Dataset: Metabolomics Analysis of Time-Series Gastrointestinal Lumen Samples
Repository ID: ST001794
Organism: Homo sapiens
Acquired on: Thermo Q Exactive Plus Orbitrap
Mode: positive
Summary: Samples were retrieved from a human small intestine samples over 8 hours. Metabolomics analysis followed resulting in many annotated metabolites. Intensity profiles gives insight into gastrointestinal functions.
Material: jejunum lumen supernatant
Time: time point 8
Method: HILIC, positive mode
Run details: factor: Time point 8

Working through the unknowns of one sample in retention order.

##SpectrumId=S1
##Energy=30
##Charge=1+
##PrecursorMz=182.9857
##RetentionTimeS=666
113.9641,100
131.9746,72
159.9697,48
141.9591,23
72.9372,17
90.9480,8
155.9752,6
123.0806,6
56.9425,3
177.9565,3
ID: Reads as inorganic or metal-containing ion. Estimated probability 0.80.

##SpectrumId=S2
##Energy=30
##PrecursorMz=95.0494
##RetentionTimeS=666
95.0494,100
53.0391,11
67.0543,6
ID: Ion C6H7O+, likely [M+H]+ of C6H6O; structure open. Estimated probability 0.86.
Annotated peaks: m/z 53.0391 C4H5+; m/z 67.0543 C5H7+; m/z 95.0494 precursor
Candidates for C6H6O [M+H]+, with the chance of each: Phenol, Oc1ccccc1, p=0.41; bicyclo[2.2.0]hex-5-en-2-one, O=C1CC2C=CC12, p=0.04; not listed, p=0.55

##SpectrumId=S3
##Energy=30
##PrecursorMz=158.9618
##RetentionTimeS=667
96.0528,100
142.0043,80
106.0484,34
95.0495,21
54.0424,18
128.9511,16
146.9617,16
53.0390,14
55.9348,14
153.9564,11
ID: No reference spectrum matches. No confident formula. The spectrum may be mixed.

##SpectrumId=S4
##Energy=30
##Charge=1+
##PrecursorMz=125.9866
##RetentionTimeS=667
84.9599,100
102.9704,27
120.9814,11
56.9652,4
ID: Likely calcium adduct ion: CaC3H4NO2+. Estimated probability 0.65.

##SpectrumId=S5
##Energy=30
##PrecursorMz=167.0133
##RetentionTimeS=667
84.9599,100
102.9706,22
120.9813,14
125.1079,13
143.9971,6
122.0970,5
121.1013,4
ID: Reads as inorganic or metal-containing ion. Estimated probability 0.80.

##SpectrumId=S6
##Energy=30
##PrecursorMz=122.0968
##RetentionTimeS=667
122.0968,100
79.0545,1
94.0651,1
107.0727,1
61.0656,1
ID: Ion C8H12N+, likely [M+H]+ of C8H11N; structure open. Estimated probability 0.85.
Annotated peaks: m/z 79.0545 C6H7+; m/z 94.0651 C6H8N+; m/z 107.0727 C7H9N+•; m/z 122.0968 precursor
Candidates for C8H11N [M+H]+, with the chance of each: 5-Ethyl-2-methylpyridine, CCc1ccc(C)nc1, p=0.33; 2,4,6-Trimethylpyridine, Cc1cc(C)nc(C)c1, p=0.12; 4-ethylaniline, CCc1ccc(N)cc1, p=0.11; not listed, p=0.44

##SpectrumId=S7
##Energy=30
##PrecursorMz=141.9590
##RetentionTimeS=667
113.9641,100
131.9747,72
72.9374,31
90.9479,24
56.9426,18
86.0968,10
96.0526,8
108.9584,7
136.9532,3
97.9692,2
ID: Reads as inorganic or metal-containing ion. Estimated probability 0.80.

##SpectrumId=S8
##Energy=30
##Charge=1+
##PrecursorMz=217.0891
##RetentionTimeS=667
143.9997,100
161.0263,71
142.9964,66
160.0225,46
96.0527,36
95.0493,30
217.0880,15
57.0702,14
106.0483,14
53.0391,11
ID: Likely magnesium adduct ion: MgC4H16N3O4Na+. Estimated probability 0.55.

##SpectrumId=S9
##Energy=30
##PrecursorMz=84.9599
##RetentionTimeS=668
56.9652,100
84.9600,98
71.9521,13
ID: Reads as inorganic or metal-containing ion. A better scan would help confirm this. Estimated probability 0.78.

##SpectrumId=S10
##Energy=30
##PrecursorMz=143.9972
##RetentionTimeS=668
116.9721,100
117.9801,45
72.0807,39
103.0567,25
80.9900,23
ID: Reads as inorganic or metal-containing ion. A better scan would help confirm this. Estimated probability 0.78.

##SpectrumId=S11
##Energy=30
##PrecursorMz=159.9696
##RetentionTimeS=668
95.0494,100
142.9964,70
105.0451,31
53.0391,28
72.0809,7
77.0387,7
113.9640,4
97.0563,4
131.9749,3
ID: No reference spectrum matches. No confident formula.

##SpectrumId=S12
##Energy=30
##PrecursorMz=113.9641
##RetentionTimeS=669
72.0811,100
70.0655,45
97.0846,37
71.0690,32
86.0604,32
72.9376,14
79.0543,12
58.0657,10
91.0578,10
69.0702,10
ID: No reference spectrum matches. No confident formula. The spectrum may be mixed.

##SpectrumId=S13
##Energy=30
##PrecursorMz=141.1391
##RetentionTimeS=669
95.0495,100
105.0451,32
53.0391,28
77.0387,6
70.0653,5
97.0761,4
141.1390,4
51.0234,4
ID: Ion C8H17N2+, likely [M+H]+ of C8H16N2; structure open. Much of the strong signal is not assigned to this ion. The spectrum may be mixed.

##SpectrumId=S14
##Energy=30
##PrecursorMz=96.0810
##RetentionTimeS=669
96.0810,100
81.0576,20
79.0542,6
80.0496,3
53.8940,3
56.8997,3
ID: The ion is C6H10N+. A better scan would help confirm this. Estimated probability 0.98.
Annotated peaks: m/z 79.0542 C6H7+; m/z 80.0496 C5H6N+; m/z 96.0810 precursor

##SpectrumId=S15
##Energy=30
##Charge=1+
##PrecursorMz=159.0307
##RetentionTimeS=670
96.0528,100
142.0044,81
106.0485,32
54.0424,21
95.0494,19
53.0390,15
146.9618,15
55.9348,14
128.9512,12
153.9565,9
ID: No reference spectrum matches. No confident formula. Losses from the precursor: NH3 to 142.0044. Fragments with one fitting formula: 95.0494 C6H7O+, 53.0390 C4H5+.
